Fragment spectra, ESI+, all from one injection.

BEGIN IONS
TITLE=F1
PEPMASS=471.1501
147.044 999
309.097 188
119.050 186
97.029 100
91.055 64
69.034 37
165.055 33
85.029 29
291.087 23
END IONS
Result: Ion formula C21H27O12+; adduct and structure open. Class: Cinnamic acids and derivatives. CE 27.5.
Chance of each structure for C21H28O13 [M+H-H2O]+: O=C(C=Cc1ccc(O)cc1)OCC1OC(O)C(OC2OC(CO)C(O)C(O)C2O)C(O)C1O (0.13); O=C(C=Cc1ccc(O)cc1)OC1C(CO)OC(O)C(O)C1OC1OC(CO)C(O)C(O)C1O (0.07); O=C(C=Cc1ccc(O)cc1)OC1C(CO)OC(CO)(OC2OC(CO)C(O)C(O)C2O)C1O (in silico) (0.05); not listed (0.75)
Fragment ions: 91.055 C7H7+; 97.029 C5H5O2+; 119.050 C8H7O+; 147.044 C9H7O2+; 309.097 C15H17O7+

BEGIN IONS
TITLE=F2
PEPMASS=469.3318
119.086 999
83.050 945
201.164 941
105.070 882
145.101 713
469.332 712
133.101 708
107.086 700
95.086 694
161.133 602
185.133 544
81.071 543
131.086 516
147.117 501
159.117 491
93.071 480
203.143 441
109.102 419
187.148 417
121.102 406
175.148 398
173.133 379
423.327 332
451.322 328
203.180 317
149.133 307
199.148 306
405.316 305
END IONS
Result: C30H45O4+; most likely C30H44O4 as [M+H]+. No structure assigned. CE 27.5.
Chance of each structure for C30H44O4 [M+H]+: CC1(C(=O)O)CCC2(C)CCC3(C)C(=C2C1)CC(=O)C1C2(C)CCC(=O)C(C)(C)C2CCC13C (0.08); CC1(C)CCC23CCC4(C)C(CCC5C6(C)CC(=O)C(=O)C(C)(C)C6CCC54C)C2C1OC3=O (0.03); not listed (0.89)
Fragment ions: 81.071 C6H9+; 83.050 C5H7O+; 93.071 C7H9+; 95.086 C7H11+; 105.070 C8H9+; 107.086 C8H11+; 109.102 C8H13+; 119.086 C9H11+; 121.102 C9H13+; 131.086 C10H11+; 133.101 C10H13+; 145.101 C11H13+; 147.117 C11H15+; 149.133 C11H17+; 159.117 C12H15+; 161.133 C12H17+; 173.133 C13H17+; 175.148 C13H19+; 185.133 C14H17+; 187.148 C14H19+; 199.148 C15H19+; 201.164 C15H21+; 203.143 C14H19O+; 203.180 C15H23+; 405.316 C29H41O+ (CH2O2 + H2O lost); 423.327 C29H43O2+ (CH2O2 lost); 451.322 C30H43O3+ (H2O lost); 469.332 precursor

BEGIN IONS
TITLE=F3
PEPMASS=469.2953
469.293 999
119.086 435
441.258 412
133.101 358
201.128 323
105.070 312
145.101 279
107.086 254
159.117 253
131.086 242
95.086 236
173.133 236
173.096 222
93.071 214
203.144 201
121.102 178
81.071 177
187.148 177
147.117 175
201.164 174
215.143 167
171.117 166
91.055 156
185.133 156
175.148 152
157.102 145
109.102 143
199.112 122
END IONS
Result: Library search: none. Formula: undetermined. Small ions: 173.133 C13H17+, 171.117 C13H15+, 159.117 C12H15+, 157.102 C12H13+, 147.117 C11H15+, 145.101 C11H13+, 133.101 C10H13+, 131.086 C10H11+, 121.102 C9H13+, 119.086 C9H11+, 109.102 C8H13+, 107.086 C8H11+, 105.070 C8H9+, 95.086 C7H11+, 93.071 C7H9+. CE 27.5.

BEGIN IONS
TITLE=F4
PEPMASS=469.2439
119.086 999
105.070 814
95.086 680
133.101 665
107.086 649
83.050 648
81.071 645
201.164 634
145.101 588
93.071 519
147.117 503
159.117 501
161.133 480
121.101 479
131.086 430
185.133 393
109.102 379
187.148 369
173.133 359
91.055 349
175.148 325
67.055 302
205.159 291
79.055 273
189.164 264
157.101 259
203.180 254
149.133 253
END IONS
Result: C24H37O9+; most likely C24H36O9 as [M+H]+. No structure assigned. CE 27.5.
Fragment ions: 67.055 C5H7+; 79.055 C6H7+; 81.071 C6H9+; 83.050 C5H7O+; 91.055 C7H7+; 93.071 C7H9+; 95.086 C7H11+; 105.070 C8H9+; 107.086 C8H11+; 109.102 C8H13+; 119.086 C9H11+; 121.101 C9H13+; 131.086 C10H11+; 133.101 C10H13+; 145.101 C11H13+; 147.117 C11H15+; 149.133 C11H17+; 157.101 C12H13+; 159.117 C12H15+; 161.133 C12H17+; 173.133 C13H17+; 175.148 C13H19+; 185.133 C14H17+; 187.148 C14H19+; 189.164 C14H21+; 201.164 C15H21+; 203.180 C15H23+; 205.159 C14H21O+

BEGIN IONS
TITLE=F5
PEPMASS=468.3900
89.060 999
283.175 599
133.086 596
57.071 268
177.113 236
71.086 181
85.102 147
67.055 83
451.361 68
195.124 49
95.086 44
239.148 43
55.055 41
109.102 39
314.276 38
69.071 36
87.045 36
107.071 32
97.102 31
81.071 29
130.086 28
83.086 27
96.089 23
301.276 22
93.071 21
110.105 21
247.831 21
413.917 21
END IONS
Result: Tentatively Hexaethylene glycol monododecyl ether, CCCCCCCCCCCCOCCOCCOCCOCCOCCOCCO or a related isomer (C24H50O7, [M+NH4]+). CE 27.5.
Chance of each structure for C24H50O7 [M+NH4]+: Hexaethylene glycol monododecyl ether, CCCCCCCCCCCCOCCOCCOCCOCCOCCOCCO (0.70); not listed (0.30)
Fragment ions: 55.055 C4H7+; 57.071 C4H9+; 67.055 C5H7+; 71.086 C5H11+; 85.102 C6H13+; 95.086 C7H11+; 283.175 C12H27O7+

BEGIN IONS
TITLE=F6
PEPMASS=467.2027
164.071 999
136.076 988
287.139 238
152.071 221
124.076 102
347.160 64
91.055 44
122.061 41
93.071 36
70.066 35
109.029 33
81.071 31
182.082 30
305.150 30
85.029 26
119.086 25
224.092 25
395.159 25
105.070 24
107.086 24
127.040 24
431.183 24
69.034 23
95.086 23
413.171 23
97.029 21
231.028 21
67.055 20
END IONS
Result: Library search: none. Tentative formulas, best first: C22H31N2O9+ (94% of fragment height). The first would be C22H30N2O9 as [M+H]+. Assuming C22H31N2O9+: main product ions: 347.160 C18H23N2O5+, 287.139 C16H19N2O3+, 164.071 C9H10NO2+, 152.071 C8H10NO2+, 136.076 C8H10NO+, 124.076 C7H10NO+, 122.061 C7H8NO+, 91.055 C7H7+. Mass differences fit C6H12O6 to 287.139. CE 27.5.

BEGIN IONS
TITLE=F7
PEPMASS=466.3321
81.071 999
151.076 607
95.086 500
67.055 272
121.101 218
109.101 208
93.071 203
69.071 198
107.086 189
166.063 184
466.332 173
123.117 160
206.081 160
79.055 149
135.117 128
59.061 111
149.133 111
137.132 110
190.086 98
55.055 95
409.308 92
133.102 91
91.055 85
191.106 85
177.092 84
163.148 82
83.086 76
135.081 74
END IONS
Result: Tentative composition C30H44NO3+. CE 27.5.
Fragment ions: 55.055 C4H7+; 67.055 C5H7+; 69.071 C5H9+; 79.055 C6H7+; 81.071 C6H9+; 83.086 C6H11+; 91.055 C7H7+; 93.071 C7H9+; 95.086 C7H11+; 107.086 C8H11+; 109.101 C8H13+; 121.101 C9H13+; 123.117 C9H15+; 133.102 C10H13+; 135.081 C9H11O+; 135.117 C10H15+; 137.132 C10H17+; 149.133 C11H17+; 151.076 C9H11O2+; 163.148 C12H19+; 166.063 C9H10O3+•; 177.092 C11H13O2+; 190.086 C11H12NO2+; 191.106 C12H15O2+; 206.081 C11H12NO3+; 466.332 precursor

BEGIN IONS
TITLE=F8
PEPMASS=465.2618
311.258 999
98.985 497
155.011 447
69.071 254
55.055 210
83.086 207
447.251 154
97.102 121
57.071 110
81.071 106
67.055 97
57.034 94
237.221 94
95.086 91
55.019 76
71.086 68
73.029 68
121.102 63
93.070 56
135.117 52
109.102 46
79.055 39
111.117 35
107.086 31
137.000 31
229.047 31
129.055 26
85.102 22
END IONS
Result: Tentatively the lipid LPG 16:1 (C22H43O9P, [M+H-H2O]+). CE 27.5.
Fragment ions: 55.019 C3H3O+; 55.055 C4H7+; 57.034 C3H5O+; 57.071 C4H9+; 67.055 C5H7+; 69.071 C5H9+; 71.086 C5H11+; 73.029 C3H5O2+; 81.071 C6H9+; 83.086 C6H11+; 93.070 C7H9+; 95.086 C7H11+; 97.102 C7H13+; 98.985 H4O4P+; 109.102 C8H13+; 121.102 C9H13+; 135.117 C10H15+; 155.011 C3H8O5P+; 237.221 C16H29O+; 311.258 C19H35O3+; 447.251 C22H40O7P+ (H2O lost)

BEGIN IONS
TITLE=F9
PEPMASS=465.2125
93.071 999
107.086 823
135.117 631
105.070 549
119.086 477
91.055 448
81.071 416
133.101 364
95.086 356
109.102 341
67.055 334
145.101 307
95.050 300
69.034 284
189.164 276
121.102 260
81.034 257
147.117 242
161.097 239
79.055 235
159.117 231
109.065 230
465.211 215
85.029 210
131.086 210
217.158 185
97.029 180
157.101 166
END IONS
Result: Tentative composition C24H33O9+. CE 27.5.
Fragment ions: 67.055 C5H7+; 69.034 C4H5O+; 79.055 C6H7+; 81.034 C5H5O+; 81.071 C6H9+; 85.029 C4H5O2+; 91.055 C7H7+; 93.071 C7H9+; 95.050 C6H7O+; 95.086 C7H11+; 97.029 C5H5O2+; 105.070 C8H9+; 107.086 C8H11+; 109.065 C7H9O+; 109.102 C8H13+; 119.086 C9H11+; 121.102 C9H13+; 131.086 C10H11+; 133.101 C10H13+; 135.117 C10H15+; 145.101 C11H13+; 147.117 C11H15+; 157.101 C12H13+; 159.117 C12H15+; 161.097 C11H13O+; 189.164 C14H21+; 217.158 C15H21O+; 465.211 precursor

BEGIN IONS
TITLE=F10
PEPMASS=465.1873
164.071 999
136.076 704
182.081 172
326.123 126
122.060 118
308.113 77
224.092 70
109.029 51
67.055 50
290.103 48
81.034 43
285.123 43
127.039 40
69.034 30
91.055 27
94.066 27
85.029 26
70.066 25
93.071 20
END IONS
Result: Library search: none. Tentative formulas, best first: C22H29N2O9+ (81% of fragment height). The first would be C22H28N2O9 as [M+H]+. Assuming C22H29N2O9+: fragments: 326.123 C15H20NO7+, 308.113 C15H18NO6+, 290.103 C15H16NO5+, 285.123 C16H17N2O3+, 224.092 C11H14NO4+, 182.081 C9H12NO3+, 164.071 C9H10NO2+, 136.076 C8H10NO+, 127.039 C6H7O3+, 122.060 C7H8NO+, 109.029 C6H5O2+, 81.034 C5H5O+, 67.055 C5H7+. CE 27.5.

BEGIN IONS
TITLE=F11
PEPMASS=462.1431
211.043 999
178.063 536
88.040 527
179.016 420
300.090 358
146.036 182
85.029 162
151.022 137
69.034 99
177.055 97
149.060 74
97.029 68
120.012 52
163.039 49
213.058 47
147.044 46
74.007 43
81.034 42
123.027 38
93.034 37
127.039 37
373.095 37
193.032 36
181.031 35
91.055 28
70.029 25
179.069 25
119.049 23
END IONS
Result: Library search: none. Formula: undetermined. Mass differences fit C6H10O5 to 300.090. Small ions: 97.029 C5H5O2+, 88.040 C3H6NO2+, 85.029 C4H5O2+. CE 27.5.

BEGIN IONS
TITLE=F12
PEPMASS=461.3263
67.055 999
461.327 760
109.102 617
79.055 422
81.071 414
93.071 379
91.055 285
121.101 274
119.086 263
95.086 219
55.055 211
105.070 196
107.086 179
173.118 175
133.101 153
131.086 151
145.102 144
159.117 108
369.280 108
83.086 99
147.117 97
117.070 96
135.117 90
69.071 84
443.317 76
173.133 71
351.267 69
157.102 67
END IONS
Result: Tentative composition C28H45O5+. CE 27.5.
Fragment ions: 55.055 C4H7+; 67.055 C5H7+; 69.071 C5H9+; 79.055 C6H7+; 81.071 C6H9+; 83.086 C6H11+; 91.055 C7H7+; 93.071 C7H9+; 95.086 C7H11+; 105.070 C8H9+; 107.086 C8H11+; 109.102 C8H13+; 117.070 C9H9+; 119.086 C9H11+; 121.101 C9H13+; 131.086 C10H11+; 133.101 C10H13+; 135.117 C10H15+; 145.102 C11H13+; 147.117 C11H15+; 157.102 C12H13+; 159.117 C12H15+; 173.118 C9H17O3+; 173.133 C13H17+; 369.280 C25H37O2+ (C3H8O3 lost); 443.317 C28H43O4+ (H2O lost); 461.327 precursor

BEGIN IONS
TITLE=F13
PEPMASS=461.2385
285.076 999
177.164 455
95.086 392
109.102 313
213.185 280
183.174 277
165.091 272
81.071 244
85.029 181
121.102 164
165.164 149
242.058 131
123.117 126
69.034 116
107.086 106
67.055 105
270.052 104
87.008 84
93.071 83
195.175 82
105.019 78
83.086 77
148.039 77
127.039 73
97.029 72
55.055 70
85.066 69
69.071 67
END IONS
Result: C22H37O10+; most likely C22H36O10 as [M+H]+. No structure assigned. CE 27.5.
Fragment ions: 55.055 C4H7+; 67.055 C5H7+; 69.034 C4H5O+; 69.071 C5H9+; 81.071 C6H9+; 83.086 C6H11+; 85.029 C4H5O2+; 85.066 C5H9O+; 87.008 C3H3O3+; 93.071 C7H9+; 95.086 C7H11+; 97.029 C5H5O2+; 105.019 C3H5O4+; 107.086 C8H11+; 109.102 C8H13+; 121.102 C9H13+; 123.117 C9H15+; 127.039 C6H7O3+; 165.091 C10H13O2+; 165.164 C12H21+; 177.164 C13H21+; 183.174 C12H23O+; 195.175 C13H23O+; 213.185 C13H25O2+; 242.058 C14H10O4+•

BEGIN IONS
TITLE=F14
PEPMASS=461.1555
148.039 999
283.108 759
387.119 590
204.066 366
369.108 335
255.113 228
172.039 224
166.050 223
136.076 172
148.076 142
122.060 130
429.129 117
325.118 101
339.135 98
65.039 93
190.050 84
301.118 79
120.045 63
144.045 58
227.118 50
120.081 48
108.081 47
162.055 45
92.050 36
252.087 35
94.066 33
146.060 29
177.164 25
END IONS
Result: C22H25N2O9+; most likely C22H24N2O9 as [M+H]+. No structure assigned. CE 27.5.
Fragment ions: 65.039 C5H5+; 108.081 C7H10N+; 120.045 C7H6NO+; 120.081 C8H10N+; 122.060 C7H8NO+; 136.076 C8H10NO+; 144.045 C9H6NO+; 148.039 C8H6NO2+; 148.076 C9H10NO+; 162.055 C9H8NO2+; 166.050 C8H8NO3+; 172.039 C10H6NO2+; 190.050 C10H8NO3+; 204.066 C11H10NO3+; 227.118 C14H15N2O+; 255.113 C15H15N2O2+; 283.108 C16H15N2O3+; 325.118 C18H17N2O4+; 339.135 C19H19N2O4+; 369.108 C19H17N2O6+ (C3H8O3 lost); 387.119 C19H19N2O7+ (C3H6O2 lost); 429.129 C21H21N2O8+ (CH4O lost)

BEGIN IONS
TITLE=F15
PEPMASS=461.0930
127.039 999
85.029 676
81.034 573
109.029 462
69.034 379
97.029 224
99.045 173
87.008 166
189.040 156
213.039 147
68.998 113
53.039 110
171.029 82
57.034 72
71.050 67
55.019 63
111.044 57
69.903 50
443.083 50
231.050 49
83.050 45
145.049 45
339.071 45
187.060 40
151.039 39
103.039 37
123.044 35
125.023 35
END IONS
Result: Tentative composition C18H21O14+. CE 27.5.
Fragment ions: 53.039 C4H5+; 55.019 C3H3O+; 57.034 C3H5O+; 68.998 C3HO2+; 69.034 C4H5O+; 71.050 C4H7O+; 81.034 C5H5O+; 83.050 C5H7O+; 85.029 C4H5O2+; 87.008 C3H3O3+; 97.029 C5H5O2+; 99.045 C5H7O2+; 109.029 C6H5O2+; 111.044 C6H7O2+; 127.039 C6H7O3+; 145.049 C6H9O4+; 171.029 C7H7O5+; 187.060 C8H11O5+; 189.040 C7H9O6+; 213.039 C9H9O6+; 231.050 C9H11O7+; 339.071 C15H15O9+; 443.083 C18H19O13+ (H2O lost)

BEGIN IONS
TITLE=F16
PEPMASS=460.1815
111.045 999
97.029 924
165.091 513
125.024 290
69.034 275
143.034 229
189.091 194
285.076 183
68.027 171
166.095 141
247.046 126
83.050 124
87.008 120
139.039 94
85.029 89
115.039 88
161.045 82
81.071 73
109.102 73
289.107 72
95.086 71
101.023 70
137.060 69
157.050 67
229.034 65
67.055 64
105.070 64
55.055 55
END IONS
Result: C20H30NO11+; most likely C20H26O11 as [M+NH4]+. No structure assigned. CE 27.5.
Fragment ions: 55.055 C4H7+; 67.055 C5H7+; 69.034 C4H5O+; 81.071 C6H9+; 83.050 C5H7O+; 85.029 C4H5O2+; 87.008 C3H3O3+; 95.086 C7H11+; 97.029 C5H5O2+; 101.023 C4H5O3+; 105.070 C8H9+; 109.102 C8H13+; 111.045 C6H7O2+; 115.039 C5H7O3+; 125.024 C6H5O3+; 137.060 C8H9O2+; 139.039 C7H7O3+; 143.034 C6H7O4+; 157.050 C7H9O4+; 161.045 C6H9O5+; 165.091 C10H13O2+; 189.091 C12H13O2+; 229.034 C9H9O7+; 247.046 C9H11O8+

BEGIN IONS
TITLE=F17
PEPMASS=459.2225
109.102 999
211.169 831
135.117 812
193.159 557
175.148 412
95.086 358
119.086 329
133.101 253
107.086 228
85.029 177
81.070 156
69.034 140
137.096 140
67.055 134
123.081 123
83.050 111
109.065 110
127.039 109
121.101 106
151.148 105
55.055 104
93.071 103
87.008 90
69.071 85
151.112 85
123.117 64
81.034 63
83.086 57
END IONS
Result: Tentatively CC1=CC(=O)CC(C)(C)C1CCC(C)OC1OC(COC(=O)CC(=O)O)C(O)C(O)C1O or a related isomer (C22H34O10, [M+H]+). Class: Fatty Acyls. CE 27.5.
Chance of each structure for C22H34O10 [M+H]+: CC1=CC(=O)CC(C)(C)C1CCC(C)OC1OC(COC(=O)CC(=O)O)C(O)C(O)C1O (0.68); not listed (0.32)
Fragment ions: 55.055 C4H7+; 67.055 C5H7+; 69.034 C4H5O+; 69.071 C5H9+; 81.034 C5H5O+; 81.070 C6H9+; 83.050 C5H7O+; 83.086 C6H11+; 85.029 C4H5O2+; 87.008 C3H3O3+; 93.071 C7H9+; 95.086 C7H11+; 107.086 C8H11+; 109.065 C7H9O+; 109.102 C8H13+; 119.086 C9H11+; 121.101 C9H13+; 123.081 C8H11O+; 123.117 C9H15+; 127.039 C6H7O3+; 133.101 C10H13+; 135.117 C10H15+; 137.096 C9H13O+; 151.112 C10H15O+; 151.148 C11H19+; 175.148 C13H19+; 193.159 C13H21O+; 211.169 C13H23O2+

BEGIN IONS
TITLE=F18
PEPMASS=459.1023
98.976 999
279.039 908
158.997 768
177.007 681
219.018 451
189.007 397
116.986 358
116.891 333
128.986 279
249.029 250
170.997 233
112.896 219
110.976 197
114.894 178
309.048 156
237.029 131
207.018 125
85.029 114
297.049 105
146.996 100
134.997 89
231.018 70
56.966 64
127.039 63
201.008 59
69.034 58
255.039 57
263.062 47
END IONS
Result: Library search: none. Formula: undetermined. Mass differences fit C6H10O5 to 297.049, C6H12O6 to 279.039. Small ions: 127.039 C6H7O3+. CE 27.5.

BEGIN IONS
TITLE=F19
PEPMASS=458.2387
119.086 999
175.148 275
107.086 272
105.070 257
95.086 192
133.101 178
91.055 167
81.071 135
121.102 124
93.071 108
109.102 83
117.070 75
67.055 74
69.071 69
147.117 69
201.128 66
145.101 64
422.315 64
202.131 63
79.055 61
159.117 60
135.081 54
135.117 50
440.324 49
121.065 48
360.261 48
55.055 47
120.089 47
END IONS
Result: C22H36NO9+; most likely C22H32O9 as [M+NH4]+. No structure assigned. CE 27.5.
Fragment ions: 55.055 C4H7+; 67.055 C5H7+; 69.071 C5H9+; 79.055 C6H7+; 81.071 C6H9+; 91.055 C7H7+; 93.071 C7H9+; 95.086 C7H11+; 105.070 C8H9+; 107.086 C8H11+; 109.102 C8H13+; 117.070 C9H9+; 119.086 C9H11+; 121.065 C8H9O+; 121.102 C9H13+; 133.101 C10H13+; 135.081 C9H11O+; 135.117 C10H15+; 145.101 C11H13+; 147.117 C11H15+; 159.117 C12H15+; 175.148 C13H19+; 201.128 C14H17O+

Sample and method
Source given for the study: Perilla frutescens
MS platform: Q Exactive
Dataset: Reference metabolome of Perilla frutescens, several tissues, redundant spectra removed
